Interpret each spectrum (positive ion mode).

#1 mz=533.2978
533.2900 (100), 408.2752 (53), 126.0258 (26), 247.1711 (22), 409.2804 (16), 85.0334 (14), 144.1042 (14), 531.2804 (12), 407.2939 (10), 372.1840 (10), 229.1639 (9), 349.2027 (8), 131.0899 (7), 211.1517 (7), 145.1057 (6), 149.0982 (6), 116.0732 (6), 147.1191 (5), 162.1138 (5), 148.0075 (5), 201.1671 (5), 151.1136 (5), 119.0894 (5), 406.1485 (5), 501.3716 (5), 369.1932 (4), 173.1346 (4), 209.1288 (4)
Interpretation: Unknown. Observed at 4.6 min.

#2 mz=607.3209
180.1046 (100, C10H14NO2+), 303.1736 (45), 301.1563 (22, C17H21N2O3+), 317.1518 (13, C17H21N2O4+), 357.1827 (10, C20H25N2O4+), 181.1074 (10), 304.1771 (10), 124.0803 (8), 482.2307 (8, C26H32N3O6+ (C7H11NO lost)), 358.1862 (6, C17H28NO7+), 182.0853 (6), 585.2402 (6), 484.2433 (5, C26H34N3O6+ (C7H9NO lost)), 605.2698 (4), 302.1589 (4), 314.1822 (4), 315.1371 (4), 313.1789 (4), 589.2776 (4), 605.3249 (4), 200.0938 (4), 318.1549 (4), 263.1382 (4), 319.1679 (3), 567.2283 (3), 586.2441 (3), 287.1393 (3), 537.3231 (3)
Interpretation: C33H43N4O7+; most likely C33H42N4O7 as [M+H]+. No structure assigned. Class: Tetrapyrroles and derivatives. Confidence 0.85. Observed at 4.7 min.

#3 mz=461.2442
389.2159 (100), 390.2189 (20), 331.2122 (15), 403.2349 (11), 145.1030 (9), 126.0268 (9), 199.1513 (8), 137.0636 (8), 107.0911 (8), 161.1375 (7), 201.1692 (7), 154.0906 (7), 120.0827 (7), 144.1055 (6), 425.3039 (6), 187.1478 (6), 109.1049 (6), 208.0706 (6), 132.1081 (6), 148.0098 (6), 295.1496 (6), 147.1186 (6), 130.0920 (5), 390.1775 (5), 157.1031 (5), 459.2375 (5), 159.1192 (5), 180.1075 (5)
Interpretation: Unassigned. Observed at 4.7 min.

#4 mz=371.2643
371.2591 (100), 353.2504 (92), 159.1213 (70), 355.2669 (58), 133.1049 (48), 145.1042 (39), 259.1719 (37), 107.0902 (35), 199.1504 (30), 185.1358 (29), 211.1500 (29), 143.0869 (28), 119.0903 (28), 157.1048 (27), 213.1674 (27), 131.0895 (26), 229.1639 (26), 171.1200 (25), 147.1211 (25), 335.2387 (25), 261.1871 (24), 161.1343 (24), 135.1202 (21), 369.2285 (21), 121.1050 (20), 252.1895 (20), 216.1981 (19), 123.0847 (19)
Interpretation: Best ion formula, uncertain: C24H35O3+. Much of the strong signal is not assigned to this ion. Observed at 4.8 min.

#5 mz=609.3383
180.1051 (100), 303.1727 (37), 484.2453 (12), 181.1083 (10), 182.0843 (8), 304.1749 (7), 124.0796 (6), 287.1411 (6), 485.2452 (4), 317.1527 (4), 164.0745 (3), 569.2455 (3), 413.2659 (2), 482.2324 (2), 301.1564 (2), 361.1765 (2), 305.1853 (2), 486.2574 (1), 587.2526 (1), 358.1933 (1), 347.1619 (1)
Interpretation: C33H45N4O7+; most likely C33H44N4O7 as [M+H]+. No structure assigned. Observed at 4.8 min.

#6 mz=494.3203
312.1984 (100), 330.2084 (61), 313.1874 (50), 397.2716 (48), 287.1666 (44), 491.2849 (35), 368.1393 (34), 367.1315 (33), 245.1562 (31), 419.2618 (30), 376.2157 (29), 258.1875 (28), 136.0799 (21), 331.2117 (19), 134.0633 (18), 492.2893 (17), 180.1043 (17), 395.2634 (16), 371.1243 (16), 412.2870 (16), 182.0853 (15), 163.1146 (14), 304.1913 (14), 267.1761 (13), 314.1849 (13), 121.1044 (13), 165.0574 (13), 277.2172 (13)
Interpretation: Not annotated. Observed at 4.8 min.

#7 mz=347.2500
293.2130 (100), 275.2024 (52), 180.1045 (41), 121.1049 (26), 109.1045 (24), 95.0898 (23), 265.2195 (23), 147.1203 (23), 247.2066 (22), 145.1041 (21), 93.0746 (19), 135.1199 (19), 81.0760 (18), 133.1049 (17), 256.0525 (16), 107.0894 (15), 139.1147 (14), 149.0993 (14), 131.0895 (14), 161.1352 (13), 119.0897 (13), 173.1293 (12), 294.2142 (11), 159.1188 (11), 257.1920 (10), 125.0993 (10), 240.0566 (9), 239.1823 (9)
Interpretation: Not annotated. Observed at 4.9 min.

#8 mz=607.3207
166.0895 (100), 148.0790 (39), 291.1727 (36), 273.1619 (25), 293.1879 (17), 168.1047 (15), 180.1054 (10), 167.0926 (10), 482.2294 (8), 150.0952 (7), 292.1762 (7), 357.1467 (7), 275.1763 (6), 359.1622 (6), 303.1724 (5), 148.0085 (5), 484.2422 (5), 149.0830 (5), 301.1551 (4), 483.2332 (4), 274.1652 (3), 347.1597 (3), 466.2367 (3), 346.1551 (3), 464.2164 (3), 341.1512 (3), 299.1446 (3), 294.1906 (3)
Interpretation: Best ion formula, uncertain: C33H43N4O7+. Much of the strong signal is not assigned to this ion. Observed at 5.0 min.

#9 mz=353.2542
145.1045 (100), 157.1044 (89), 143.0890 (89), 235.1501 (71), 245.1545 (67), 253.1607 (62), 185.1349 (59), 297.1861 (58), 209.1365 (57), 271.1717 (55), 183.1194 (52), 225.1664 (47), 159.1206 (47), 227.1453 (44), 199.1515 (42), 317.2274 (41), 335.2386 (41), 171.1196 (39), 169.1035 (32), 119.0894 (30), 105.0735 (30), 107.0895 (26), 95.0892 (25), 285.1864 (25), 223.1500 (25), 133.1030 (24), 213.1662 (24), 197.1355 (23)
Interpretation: Formula candidates: C21H37O2S+, score 0.09. Observed at 5.2 min.

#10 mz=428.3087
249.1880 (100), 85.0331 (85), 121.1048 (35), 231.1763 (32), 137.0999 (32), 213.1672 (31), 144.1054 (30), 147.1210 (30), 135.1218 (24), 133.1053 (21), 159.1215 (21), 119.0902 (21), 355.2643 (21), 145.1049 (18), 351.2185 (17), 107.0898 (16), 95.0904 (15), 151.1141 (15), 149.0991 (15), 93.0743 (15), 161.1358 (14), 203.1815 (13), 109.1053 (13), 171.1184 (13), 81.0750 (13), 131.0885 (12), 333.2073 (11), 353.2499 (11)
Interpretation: No annotation. Observed at 5.2 min.

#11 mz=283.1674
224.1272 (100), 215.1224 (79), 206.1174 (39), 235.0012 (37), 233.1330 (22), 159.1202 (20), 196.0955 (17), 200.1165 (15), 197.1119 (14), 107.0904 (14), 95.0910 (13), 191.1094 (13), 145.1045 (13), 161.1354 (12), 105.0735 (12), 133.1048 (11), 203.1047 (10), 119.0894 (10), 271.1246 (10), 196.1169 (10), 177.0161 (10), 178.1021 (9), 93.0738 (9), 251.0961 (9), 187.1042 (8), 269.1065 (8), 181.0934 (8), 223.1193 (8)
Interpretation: Best ion formula, uncertain: C14H23N2O4+. Another ion of the same compound would help confirm this. Much of the strong signal is not assigned to this ion. Observed at 5.3 min.

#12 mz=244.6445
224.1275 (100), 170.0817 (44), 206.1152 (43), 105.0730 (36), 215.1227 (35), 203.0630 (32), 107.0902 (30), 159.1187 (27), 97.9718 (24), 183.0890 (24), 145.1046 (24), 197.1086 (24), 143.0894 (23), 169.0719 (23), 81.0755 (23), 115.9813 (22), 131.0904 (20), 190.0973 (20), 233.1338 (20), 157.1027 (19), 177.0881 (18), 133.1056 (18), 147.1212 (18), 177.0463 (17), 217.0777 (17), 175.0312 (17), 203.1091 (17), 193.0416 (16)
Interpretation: Not annotated. Observed at 5.5 min.

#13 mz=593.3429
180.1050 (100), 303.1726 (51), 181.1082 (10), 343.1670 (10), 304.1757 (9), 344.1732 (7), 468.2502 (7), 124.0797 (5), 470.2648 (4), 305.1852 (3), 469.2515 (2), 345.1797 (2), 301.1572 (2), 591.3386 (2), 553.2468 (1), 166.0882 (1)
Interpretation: Ion formula C33H45N4O6+; adduct and structure open. Observed at 5.6 min.

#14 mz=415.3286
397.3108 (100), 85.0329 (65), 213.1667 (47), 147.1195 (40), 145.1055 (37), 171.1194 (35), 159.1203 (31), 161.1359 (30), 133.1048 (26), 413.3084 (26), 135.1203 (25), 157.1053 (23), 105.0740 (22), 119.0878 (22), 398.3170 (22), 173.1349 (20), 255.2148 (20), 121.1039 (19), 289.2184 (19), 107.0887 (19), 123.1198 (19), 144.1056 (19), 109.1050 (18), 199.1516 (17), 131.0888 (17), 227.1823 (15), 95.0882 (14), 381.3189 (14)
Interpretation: Unassigned. Observed at 5.6 min.

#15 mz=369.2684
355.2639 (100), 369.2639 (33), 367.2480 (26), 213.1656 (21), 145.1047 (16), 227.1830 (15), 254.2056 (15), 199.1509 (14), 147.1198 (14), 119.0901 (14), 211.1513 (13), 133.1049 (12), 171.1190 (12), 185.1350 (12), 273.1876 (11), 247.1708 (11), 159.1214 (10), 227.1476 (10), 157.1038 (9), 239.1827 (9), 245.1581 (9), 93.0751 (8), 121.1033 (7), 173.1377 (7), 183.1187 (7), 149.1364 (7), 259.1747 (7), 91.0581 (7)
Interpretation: Unassigned. Observed at 5.6 min.

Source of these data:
Organism: Mus musculus
MS platform: impact
Preparation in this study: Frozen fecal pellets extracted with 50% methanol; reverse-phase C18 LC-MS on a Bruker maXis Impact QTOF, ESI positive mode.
Infection phase: post
Time: day 49 post-infection
Material: feces
Latitude and longitude as deposited: 32.84 N, 117.26 W
Method: LC-MS C18 positive ESI, maXis Impact
Health: Chagas disease (infected)
Treatment: Trypanosoma cruzi infection (CL+Luc)
Extract: 50% methanol
MassIVE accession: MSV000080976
